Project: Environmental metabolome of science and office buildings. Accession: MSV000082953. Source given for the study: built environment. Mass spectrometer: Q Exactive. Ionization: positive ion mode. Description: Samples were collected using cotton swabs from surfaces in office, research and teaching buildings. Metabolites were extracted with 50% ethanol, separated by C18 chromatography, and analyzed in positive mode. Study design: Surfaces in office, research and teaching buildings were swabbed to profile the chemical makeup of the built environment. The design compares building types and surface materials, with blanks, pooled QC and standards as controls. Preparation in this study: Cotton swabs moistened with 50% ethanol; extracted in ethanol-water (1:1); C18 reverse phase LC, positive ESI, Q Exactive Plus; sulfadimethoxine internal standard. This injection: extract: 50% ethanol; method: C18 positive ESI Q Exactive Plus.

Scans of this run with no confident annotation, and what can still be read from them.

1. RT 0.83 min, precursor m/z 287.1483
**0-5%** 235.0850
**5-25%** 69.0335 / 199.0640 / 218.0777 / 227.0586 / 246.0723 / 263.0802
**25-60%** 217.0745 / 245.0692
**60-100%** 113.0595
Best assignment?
[M+H]+ of C14H22O6, probably C=C(C)C(=O)OCCOCCOCCOC(=O)C(=C)C. Much of the strong signal is not assigned to this ion.

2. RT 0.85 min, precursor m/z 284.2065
**5-25%** 88.9683 / 107.0854 [C8H11+] / 215.0587
**25-60%** 217.0516 / 253.0849
**60-100%** 89.0596 [C4H9O2+] / 125.0959 / 133.0857 [C6H13O3+] / 239.1486 [C10H23O6+ loss of C2H7N] / 243.0310
Which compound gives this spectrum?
Likely formula C12H26O6 ([M+NH4]+, ion C12H30NO6+).

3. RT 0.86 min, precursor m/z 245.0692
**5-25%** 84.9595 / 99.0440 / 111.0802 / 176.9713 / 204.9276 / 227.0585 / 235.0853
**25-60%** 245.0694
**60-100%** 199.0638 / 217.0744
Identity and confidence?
Likely metal adduct ion. This scan alone may not settle the call.

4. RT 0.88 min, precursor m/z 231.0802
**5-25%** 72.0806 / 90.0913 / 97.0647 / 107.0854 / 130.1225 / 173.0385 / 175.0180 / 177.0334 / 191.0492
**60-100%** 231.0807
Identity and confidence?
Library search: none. No confident formula. Neutral losses: C4H8 to 175.0180. Fragments with one fitting formula: 107.0854 C8H11+, 97.0647 C6H9O+, 90.0913 C4H12NO+, 72.0806 C4H10N+.

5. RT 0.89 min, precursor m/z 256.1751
**5-25%** 81.0697 [C6H9+] / 95.0854 [C7H11+] / 99.0440 [C5H7O2+] / 111.0799 [C7H11O+] / 239.1259
**25-60%** 140.0682
**60-100%** 89.0595 [C4H9O2+] / 133.0857 [C6H13O3+] / 215.0363 / 239.1481 [C10H23O6+ loss of NH3]
Best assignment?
[M+NH4]+ of C10H22O6; best candidate, uncertain: pentaethylene glycol, OCCOCCOCCOCCOCCO.
Ranked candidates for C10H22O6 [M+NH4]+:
  0.61 pentaethylene glycol, OCCOCCOCCOCCOCCO
  0.39 something else

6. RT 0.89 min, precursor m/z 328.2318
**5-25%** 125.0957 / 203.0857 / 205.0383 / 226.8932 / 309.1639
**25-60%** 133.0858 [C6H13O3+] / 264.8722 / 282.8839
**60-100%** 89.0595 [C4H9O2+] / 283.1744 [C12H27O7+ loss of C2H7N]
Best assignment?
Tentative composition C14H34NO7+.
Ranked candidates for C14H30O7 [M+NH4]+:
  0.28 CCOCCOCCOCCOCCOCCOCCO
  0.07 CCC(O)COCCOCCOCCOCCOCCO
  0.65 something else

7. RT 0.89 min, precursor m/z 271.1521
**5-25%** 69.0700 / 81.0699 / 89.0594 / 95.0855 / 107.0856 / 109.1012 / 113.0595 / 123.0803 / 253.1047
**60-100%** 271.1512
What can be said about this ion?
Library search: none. No confident formula. Fragments with one fitting formula: 123.0803 C8H11O+, 113.0595 C6H9O2+, 109.1012 C8H13+, 107.0856 C8H11+, 95.0855 C7H11+, 89.0594 C4H9O2+, 81.0699 C6H9+, 69.0700 C5H9+. Possible markers: 89.0594 (polyethylene glycol unit).

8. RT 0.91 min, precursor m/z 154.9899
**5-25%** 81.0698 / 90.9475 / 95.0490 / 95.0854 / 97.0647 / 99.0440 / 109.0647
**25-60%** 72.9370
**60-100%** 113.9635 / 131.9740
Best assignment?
Likely inorganic or metal-containing ion.

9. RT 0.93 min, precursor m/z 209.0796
**25-60%** 55.0181 [C3H3O+] / 143.9965 / 149.0596 [C9H9O2+ loss of C2H4O2] / 167.9764 / 177.0542 [C10H9O3+ loss of CH4O] / 185.9872 / 186.9645 / 191.0698 [C11H11O3+ loss of H2O]
**60-100%** 84.9596 / 209.0791 [C11H13O4+ precursor]
Annotation?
Tentative composition C11H13O4+.

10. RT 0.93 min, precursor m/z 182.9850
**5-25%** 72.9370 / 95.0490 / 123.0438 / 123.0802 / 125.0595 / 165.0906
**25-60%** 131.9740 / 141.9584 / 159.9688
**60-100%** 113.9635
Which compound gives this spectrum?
Likely iron adduct ion: FeC5H7N2O2+. This scan alone may not settle the call.

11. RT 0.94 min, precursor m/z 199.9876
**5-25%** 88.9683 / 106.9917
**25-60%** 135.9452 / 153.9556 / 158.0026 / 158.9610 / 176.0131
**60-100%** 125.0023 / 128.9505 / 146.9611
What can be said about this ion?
Likely iron adduct ion: FeC5H8N2O3+.

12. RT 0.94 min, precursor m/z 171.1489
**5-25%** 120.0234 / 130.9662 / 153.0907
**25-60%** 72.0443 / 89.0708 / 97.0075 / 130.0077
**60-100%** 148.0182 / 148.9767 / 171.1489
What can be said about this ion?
Tentative composition C9H19N2O+. This scan alone may not settle the call. Much of the strong signal is not assigned to this ion.

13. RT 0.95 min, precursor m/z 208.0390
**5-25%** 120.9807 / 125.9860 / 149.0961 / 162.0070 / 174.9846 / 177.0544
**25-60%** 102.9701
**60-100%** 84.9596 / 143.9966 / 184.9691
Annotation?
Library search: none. No confident formula.

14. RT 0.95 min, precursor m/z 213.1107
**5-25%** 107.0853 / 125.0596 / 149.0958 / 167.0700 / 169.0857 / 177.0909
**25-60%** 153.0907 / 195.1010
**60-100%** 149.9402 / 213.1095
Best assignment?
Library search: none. No confident formula. Neutral losses: H2O to 195.1010, C2H6O to 167.0700, C2H4O2 to 153.0907, CH2O2 + H2O to 149.0958. Fragments with one fitting formula: 149.0958 C10H13O+, 125.0596 C7H9O2+, 107.0853 C8H11+.

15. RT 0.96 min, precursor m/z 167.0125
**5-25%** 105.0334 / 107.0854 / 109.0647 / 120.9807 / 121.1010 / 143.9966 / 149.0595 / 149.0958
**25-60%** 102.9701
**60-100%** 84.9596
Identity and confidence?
Likely calcium adduct ion: CaC5H7N2O2+.

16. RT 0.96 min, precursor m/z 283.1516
**0-5%** 99.0438 [C5H7O2+] / 125.0958 / 243.0327 / 243.0524
**5-25%** 89.0596 [C4H9O2+] / 133.0857 [C6H13O3+] / 215.0584 / 225.1096 [C10H18NaO4+ loss of C3H6O] / 239.1486
**60-100%** 283.1510 [C13H24NaO5+ precursor]
Best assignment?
Tentative composition C13H24NaO5+.

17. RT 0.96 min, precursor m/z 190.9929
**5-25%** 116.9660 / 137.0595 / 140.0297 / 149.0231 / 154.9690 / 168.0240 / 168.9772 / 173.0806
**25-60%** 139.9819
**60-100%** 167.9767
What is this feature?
Likely inorganic or metal-containing ion.

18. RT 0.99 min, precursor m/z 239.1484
**5-25%** 59.0493 [C3H7O+] / 95.0491 [C6H7O+] / 95.0854 [C7H11+] / 105.0334 [C7H5O+] / 163.0751 / 195.1224 [C8H19O5+ loss of C2H4O] / 221.0797 / 221.1165
**25-60%** 133.0858 [C6H13O3+]
**60-100%** 89.0596 [C4H9O2+]
What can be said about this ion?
Tentatively pentaethylene glycol, OCCOCCOCCOCCOCCO or a related isomer (C10H22O6, [M+H]+). Likely class: Organooxygen compounds.
Ranked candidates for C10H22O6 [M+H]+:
  0.37 pentaethylene glycol, OCCOCCOCCOCCOCCO
  0.63 something else

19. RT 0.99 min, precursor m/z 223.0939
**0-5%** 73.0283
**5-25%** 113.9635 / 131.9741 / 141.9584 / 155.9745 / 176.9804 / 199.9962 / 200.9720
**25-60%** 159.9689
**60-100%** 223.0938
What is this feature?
Tentative composition C10H16NaO4+. Another ion of the same compound would help confirm this.

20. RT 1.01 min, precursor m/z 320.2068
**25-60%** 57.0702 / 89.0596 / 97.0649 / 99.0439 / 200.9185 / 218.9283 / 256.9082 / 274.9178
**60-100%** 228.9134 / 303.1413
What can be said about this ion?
Tentative composition C15H30NO6+. This scan alone may not settle the call.

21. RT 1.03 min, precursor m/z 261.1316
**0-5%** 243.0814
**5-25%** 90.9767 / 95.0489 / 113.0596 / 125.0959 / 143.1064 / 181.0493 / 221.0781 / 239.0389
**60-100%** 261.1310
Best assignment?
Tentative composition C10H22NaO6+. Another ion of the same compound would help confirm this.

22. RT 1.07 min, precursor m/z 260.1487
**5-25%** 195.9591
**25-60%** 71.0493 [C4H7O+] / 86.0600 / 95.0489 [C6H7O+] / 113.0594 [C6H9O2+] / 125.0959 / 172.9418 / 190.9525 / 213.9695
**60-100%** 143.1066 [C8H15O2+]
What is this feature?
Tentative composition C12H22NO5+.

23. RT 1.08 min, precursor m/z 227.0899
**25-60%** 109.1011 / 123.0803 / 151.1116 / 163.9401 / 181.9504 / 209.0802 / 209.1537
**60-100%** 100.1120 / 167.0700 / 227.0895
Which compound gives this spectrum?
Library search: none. No confident formula. Neutral losses: H2O to 209.0802. Fragments with one fitting formula: 151.1116 C10H15O+, 123.0803 C8H11O+, 109.1011 C8H13+.

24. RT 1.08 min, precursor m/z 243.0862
**25-60%** 102.0913 / 140.0466 [C7H8O3+•] / 165.0544 [C9H9O3+ loss of C2H6O3] / 193.0494 [C10H9O4+ loss of CH6O2] / 193.1382 / 207.0650 [C11H11O4+ loss of 2 H2O] / 225.0748 [C11H13O5+ loss of H2O] / 243.0846 [C11H15O6+ precursor]
**60-100%** 155.0700 [C8H11O3+ loss of C3H4O3] / 181.0494 [C9H9O4+ loss of C2H6O2]
Annotation?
[M+H]+ of C11H14O6; best candidate, uncertain: 2,3-dihydroxy-1-(4-hydroxy-3,5-dimethoxyphenyl)propan-1-one, COc1cc(C(=O)C(O)CO)cc(OC)c1O.
Ranked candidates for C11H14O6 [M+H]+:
  0.55 2,3-dihydroxy-1-(4-hydroxy-3,5-dimethoxyphenyl)propan-1-one, COc1cc(C(=O)C(O)CO)cc(OC)c1O
  0.03 methyl 2-hydroxy-2-(4-hydroxy-3,5-dimethoxyphenyl)acetate, COC(=O)C(O)c1cc(OC)c(O)c(OC)c1
  0.42 something else

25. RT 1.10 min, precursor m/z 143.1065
**5-25%** 125.0232 / 143.1065 [C8H15O2+ precursor]
**25-60%** 79.0178 / 85.0647 [C5H9O+ loss of C3H6O] / 88.0230 / 97.1010 [C7H13+ loss of CH2O2] / 107.0854 [C8H11+ loss of 2 H2O] / 125.0959
**60-100%** 71.0491 [C4H7O+ loss of C4H8O] / 120.0234
What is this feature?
Composition C8H15O2+; not identified further.

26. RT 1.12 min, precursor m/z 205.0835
**5-25%** 81.0698 [C6H9+] / 95.0853 [C7H11+] / 141.0906 [C8H13O2+ loss of C2HNaO] / 141.9781 / 187.0960
**25-60%** 123.0802 [C8H11O+ loss of C2H3NaO2] / 147.0414 [C7H8NaO2+ loss of C3H6O] / 151.0750 [C9H11O2+ loss of CH3NaO] / 169.0858 [C9H13O3+ loss of CHNa]
**60-100%** 205.0832 [C10H14NaO3+ precursor]
What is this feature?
Tentative composition C10H14NaO3+.

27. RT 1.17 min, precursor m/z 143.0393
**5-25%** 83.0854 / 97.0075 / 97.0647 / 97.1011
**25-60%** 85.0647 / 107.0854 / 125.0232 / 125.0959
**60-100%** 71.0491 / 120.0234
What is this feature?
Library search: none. No confident formula. Fragments with one fitting formula: 97.0647 C6H9O+, 71.0491 C4H7O+.

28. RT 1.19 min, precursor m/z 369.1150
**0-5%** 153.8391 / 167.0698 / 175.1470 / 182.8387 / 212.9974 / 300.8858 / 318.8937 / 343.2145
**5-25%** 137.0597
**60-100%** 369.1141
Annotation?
Tentative composition C15H22NaO9+. This scan alone may not settle the call.

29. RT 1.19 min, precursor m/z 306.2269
**25-60%** 69.0335 [C4H5O+] / 99.0440 [C5H7O2+] / 114.0629 / 127.0388 [C6H7O3+] / 149.0958 [C10H13O+] / 153.0905 [C9H13O2+] / 185.0805
**60-100%** 113.0596 [C6H9O2+] / 207.1373 [C13H19O2+ loss of C2H13NO3] / 225.1475 [C13H21O3+ loss of C2H11NO2]
What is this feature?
Tentative composition C15H32NO5+. The call may need more than this one scan.

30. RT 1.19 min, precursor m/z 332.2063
**0-5%** 113.0596 / 151.0754 / 181.0854 / 308.8994
**5-25%** 105.0332 [C7H5O+] / 150.0628 / 288.0998
**60-100%** 137.0596 [C8H9O2+] / 149.0595 [C9H9O2+] / 167.0700 [C9H11O3+]
Best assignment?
Likely formula C16H26O6 ([M+NH4]+, ion C16H30NO6+). This scan alone may not settle the call.

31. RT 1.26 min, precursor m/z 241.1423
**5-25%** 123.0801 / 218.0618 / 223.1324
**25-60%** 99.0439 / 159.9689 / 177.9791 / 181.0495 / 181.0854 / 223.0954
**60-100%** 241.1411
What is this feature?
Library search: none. No confident formula. Neutral losses: H2O to 223.1324. Fragments with one fitting formula: 123.0801 C8H11O+, 99.0439 C5H7O2+.

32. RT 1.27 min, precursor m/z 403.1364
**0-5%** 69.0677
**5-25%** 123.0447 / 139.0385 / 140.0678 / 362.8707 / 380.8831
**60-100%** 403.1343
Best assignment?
Tentative composition C19H24NaO8+. This scan alone may not settle the call.

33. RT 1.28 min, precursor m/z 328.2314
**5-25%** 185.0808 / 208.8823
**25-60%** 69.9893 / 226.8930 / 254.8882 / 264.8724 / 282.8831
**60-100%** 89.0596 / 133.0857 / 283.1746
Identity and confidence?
Tentative composition C14H34NO7+.

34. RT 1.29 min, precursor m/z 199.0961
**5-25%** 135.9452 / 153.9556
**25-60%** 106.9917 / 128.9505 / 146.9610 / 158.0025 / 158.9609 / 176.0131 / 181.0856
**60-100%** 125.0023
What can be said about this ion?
Likely formula C10H14O4 ([M+H]+, ion C10H15O4+). Much of the strong signal is not assigned to this ion.
